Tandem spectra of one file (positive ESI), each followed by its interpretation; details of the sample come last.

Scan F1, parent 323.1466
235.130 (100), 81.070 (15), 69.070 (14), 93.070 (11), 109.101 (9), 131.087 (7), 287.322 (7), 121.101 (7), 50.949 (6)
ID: By mass alone: 93.070 C7H9+, 81.070 C6H9+, 69.070 C5H9+. tR 372 s.

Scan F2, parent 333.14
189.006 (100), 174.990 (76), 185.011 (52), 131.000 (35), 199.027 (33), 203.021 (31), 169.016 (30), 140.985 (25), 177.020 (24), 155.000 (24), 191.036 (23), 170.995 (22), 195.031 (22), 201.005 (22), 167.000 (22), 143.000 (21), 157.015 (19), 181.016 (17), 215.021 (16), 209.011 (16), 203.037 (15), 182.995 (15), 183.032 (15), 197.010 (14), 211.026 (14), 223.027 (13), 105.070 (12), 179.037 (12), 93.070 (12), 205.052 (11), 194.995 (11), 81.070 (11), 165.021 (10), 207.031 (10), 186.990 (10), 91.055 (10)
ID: By mass alone: 105.070 C8H9+, 93.070 C7H9+, 81.070 C6H9+. tR 374 s.

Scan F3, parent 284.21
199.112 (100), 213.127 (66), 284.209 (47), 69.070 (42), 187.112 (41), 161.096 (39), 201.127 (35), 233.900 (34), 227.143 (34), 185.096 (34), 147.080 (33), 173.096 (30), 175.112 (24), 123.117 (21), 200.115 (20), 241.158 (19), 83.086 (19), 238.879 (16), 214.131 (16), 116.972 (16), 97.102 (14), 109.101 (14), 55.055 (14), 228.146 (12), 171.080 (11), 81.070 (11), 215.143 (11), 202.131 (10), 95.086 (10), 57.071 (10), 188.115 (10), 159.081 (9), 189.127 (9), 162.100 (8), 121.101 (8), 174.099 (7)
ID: Tentative composition C20H27O+. The selected precursor is its M+1 isotope peak. tR 380 s.

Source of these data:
Organism or sample type: Euphorbiaceae
Acquired on: Q-Exactive Plus
Preparation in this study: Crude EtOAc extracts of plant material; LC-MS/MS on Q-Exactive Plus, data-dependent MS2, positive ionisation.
Extract: ethyl acetate
Setting: New Caledonia
Material: plant crude extract
Method: Q-Exactive Plus, ddMS2, positive mode
Data set: New Caledonian Euphorbiaceae part2
